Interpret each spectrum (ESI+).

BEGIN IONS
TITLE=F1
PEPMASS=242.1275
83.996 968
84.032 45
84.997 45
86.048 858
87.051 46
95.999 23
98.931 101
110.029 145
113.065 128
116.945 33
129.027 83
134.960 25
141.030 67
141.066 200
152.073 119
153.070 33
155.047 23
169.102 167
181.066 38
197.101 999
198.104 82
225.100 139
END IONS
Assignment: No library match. Formula: undetermined. Losses from the precursor: NH3 to 225.100. Low-mass fragments fit 169.102 C13H13+. Retention time: 81 s.

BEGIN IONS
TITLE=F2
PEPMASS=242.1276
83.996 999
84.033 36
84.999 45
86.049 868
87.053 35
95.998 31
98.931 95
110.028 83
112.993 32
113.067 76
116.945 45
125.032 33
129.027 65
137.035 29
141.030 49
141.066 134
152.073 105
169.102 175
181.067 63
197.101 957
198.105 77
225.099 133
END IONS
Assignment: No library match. Formula: undetermined. Losses from the precursor: NH3 to 225.099. Low-mass fragments fit 169.102 C13H13+. Retention time: 83 s.

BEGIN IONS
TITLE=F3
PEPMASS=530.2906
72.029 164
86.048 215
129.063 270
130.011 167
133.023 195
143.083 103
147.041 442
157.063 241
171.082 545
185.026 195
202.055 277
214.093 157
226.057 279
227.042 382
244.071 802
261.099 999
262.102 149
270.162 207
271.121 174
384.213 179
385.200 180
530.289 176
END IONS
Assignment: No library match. Formula: undetermined. Retention time: 87 s.

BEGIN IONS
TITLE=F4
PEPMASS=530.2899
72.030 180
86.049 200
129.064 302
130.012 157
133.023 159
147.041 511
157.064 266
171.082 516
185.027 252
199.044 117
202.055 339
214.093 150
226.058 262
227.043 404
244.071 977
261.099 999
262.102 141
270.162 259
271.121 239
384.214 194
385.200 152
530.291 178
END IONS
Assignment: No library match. Formula: undetermined. Retention time: 88 s.

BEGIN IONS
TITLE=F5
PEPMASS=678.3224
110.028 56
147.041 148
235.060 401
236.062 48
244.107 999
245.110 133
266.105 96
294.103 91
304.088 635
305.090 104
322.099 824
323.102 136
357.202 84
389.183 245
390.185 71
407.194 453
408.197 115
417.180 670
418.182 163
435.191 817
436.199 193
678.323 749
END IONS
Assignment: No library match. Ranked ion formulas (unconfirmed): C37H48N3O7S+ (100% of fragment height). Retention time: 105 s.

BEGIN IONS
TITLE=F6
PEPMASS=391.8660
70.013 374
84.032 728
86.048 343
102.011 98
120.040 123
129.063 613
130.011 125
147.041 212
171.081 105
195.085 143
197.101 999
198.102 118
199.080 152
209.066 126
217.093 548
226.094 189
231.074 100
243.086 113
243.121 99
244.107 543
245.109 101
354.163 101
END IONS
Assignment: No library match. Formula: undetermined. Retention time: 121 s.

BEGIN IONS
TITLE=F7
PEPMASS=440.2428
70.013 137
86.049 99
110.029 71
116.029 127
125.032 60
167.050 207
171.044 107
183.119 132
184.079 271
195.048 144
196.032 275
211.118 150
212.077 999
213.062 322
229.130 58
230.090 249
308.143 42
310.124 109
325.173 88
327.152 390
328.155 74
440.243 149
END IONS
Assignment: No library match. Ranked ion formulas (unconfirmed): C18H38N3O7S+ (92% of fragment height). Retention time: 128 s.

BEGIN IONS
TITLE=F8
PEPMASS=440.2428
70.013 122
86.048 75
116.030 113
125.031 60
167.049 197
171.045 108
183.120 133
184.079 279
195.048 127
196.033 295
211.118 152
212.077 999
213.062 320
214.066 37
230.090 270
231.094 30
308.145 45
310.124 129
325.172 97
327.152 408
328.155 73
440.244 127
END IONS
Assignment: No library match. Ranked ion formulas (unconfirmed): C18H38N3O7S+ (96% of fragment height). Retention time: 130 s.

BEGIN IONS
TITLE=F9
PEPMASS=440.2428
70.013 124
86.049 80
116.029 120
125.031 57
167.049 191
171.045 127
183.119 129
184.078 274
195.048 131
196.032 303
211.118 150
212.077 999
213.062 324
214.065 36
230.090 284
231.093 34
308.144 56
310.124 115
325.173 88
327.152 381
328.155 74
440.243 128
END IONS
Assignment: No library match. Ranked ion formulas (unconfirmed): C18H38N3O7S+ (96% of fragment height). Retention time: 134 s.

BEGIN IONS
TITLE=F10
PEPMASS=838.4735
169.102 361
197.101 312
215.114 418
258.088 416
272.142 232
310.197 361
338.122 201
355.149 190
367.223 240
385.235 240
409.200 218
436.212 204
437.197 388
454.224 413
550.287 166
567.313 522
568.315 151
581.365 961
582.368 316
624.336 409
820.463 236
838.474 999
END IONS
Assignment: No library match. Formula: undetermined. Losses from the precursor: H2O to 820.463. Low-mass fragments fit 169.102 C13H13+. Retention time: 176 s.

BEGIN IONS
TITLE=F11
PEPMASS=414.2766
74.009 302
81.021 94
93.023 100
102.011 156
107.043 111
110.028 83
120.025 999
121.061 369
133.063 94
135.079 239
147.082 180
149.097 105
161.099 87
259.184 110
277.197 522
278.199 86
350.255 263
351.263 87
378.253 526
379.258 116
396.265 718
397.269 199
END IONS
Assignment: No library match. Formula: undetermined. Losses from the precursor: H2O to 396.265, 2 H2O to 378.253. Retention time: 262 s.

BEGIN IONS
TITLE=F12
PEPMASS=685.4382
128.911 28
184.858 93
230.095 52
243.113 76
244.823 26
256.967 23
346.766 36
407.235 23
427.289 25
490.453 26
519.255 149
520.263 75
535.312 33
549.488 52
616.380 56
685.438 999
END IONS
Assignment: Best ion formula, uncertain: C42H63NaO4P+. This ion alone may not settle the call. Retention time: 385 s.

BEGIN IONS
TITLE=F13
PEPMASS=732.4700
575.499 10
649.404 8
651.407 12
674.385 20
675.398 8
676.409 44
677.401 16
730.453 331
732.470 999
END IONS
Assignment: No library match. Ranked ion formulas (unconfirmed): C39H67NNaO10+ (81% of fragment height). Losses from the precursor: C4H8 to 676.409. Retention time: 393 s.

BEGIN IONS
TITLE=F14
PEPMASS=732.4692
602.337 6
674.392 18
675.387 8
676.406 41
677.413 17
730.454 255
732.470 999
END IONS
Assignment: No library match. Ranked ion formulas (unconfirmed): C41H66NO10+ (92% of fragment height). Losses from the precursor: C4H8 to 676.406. Retention time: 393 s.

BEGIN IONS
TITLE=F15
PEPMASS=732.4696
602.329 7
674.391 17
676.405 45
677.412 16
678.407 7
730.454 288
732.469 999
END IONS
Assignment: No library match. Ranked ion formulas (unconfirmed): C41H66NO10+ (94% of fragment height); C39H67NNaO10+ (100% of fragment height). Losses from the precursor: C4H8 to 676.405. Retention time: 395 s.

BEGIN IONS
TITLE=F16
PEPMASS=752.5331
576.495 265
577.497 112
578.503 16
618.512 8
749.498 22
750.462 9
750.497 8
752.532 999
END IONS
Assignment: [M+Na]+ of C40H75NO10; a weak lead is CCCCCC=CCCCCCCCCCC(O)C(COC1OC(C(=O)O)C(O)C(O)C1O)NC(=O)C(O)CCCCCCCCCCCCC or something close to it. This ion alone may not settle the call. (p = 0.50). Retention time: 399 s.
Fragment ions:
  752.532 C40H75NNaO10+ precursor
  576.495 C34H67NNaO4+

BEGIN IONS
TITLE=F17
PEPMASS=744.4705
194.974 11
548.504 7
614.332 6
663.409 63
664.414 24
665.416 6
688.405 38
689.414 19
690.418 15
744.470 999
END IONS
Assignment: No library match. Ranked ion formulas (unconfirmed): C40H67NNaO10+ (100% of fragment height). Losses from the precursor: C4H8 to 688.405. Retention time: 400 s.

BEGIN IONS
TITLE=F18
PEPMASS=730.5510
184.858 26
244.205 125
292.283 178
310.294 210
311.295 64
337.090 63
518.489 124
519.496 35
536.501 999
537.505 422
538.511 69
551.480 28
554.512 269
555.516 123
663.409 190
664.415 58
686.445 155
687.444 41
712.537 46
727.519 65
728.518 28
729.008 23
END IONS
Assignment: Likely formula C40H75NO10 ([M+H]+, ion C40H76NO10+). (p = 0.82). Retention time: 402 s.
Chance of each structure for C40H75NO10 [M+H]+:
  CCCCCCC=CCCCCCCCCCC(O)C(COC1OC(C(=O)O)C(O)C(O)C1O)NC(=O)C(O)CCCCCCCCCCCC (0.30)
  not listed (0.70)
Fragment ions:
  712.537 C40H74NO9+ (H2O lost)
  554.512 C34H68NO4+
  536.501 C34H66NO3+
  518.489 C34H64NO2+
  244.205 C17H26N+

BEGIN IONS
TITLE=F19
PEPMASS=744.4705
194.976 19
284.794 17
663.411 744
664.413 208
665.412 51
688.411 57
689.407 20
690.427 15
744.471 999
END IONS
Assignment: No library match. Ranked ion formulas (unconfirmed): C42H66NO10+ (80% of fragment height). Retention time: 404 s.

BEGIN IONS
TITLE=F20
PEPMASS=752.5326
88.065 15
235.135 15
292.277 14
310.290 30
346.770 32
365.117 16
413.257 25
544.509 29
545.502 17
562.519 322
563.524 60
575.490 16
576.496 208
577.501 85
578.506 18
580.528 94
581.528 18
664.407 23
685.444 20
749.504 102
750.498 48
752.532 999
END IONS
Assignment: Likely formula C40H75NO10 ([M+Na]+, ion C40H75NNaO10+). This ion alone may not settle the call. (p = 0.75). Retention time: 404 s.
Fragment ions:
  752.532 C40H75NNaO10+ precursor
  581.528 C38H70NaO2+
  576.496 C34H67NNaO4+
  575.490 C33H67O7+
  235.135 C14H19O3+

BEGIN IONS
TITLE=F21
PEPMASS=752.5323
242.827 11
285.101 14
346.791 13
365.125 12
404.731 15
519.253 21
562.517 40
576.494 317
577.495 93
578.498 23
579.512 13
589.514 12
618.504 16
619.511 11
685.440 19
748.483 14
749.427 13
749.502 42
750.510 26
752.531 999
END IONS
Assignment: Likely formula C40H75NO10 ([M+Na]+, ion C40H75NNaO10+). This ion alone may not settle the call. (p = 0.71). Retention time: 408 s.
Fragment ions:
  752.531 C40H75NNaO10+ precursor
  579.512 C38H68NaO2+
  576.494 C34H67NNaO4+

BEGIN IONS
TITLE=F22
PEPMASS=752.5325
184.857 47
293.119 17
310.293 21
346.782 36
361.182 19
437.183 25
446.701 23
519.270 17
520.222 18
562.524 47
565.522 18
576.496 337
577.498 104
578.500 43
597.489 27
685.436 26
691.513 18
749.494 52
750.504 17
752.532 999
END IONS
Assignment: Likely formula C40H75NO10 ([M+Na]+, ion C40H75NNaO10+). This ion alone may not settle the call. (p = 0.76). Retention time: 409 s.
Fragment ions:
  752.532 C40H75NNaO10+ precursor
  691.513 C39H72NaO8+ (CH3NO2 lost)
  576.496 C34H67NNaO4+
  562.524 C36H68NO3+

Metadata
Organism: Xenorhabdus hominickii
MS platform: impact HD
Medium: DSMZ medium 535
Setting: growth temperature 30 C
Extract: methanol
Strain: DSM 17903
Project: Untargeted LC-MS/MS bacterial exometabolome
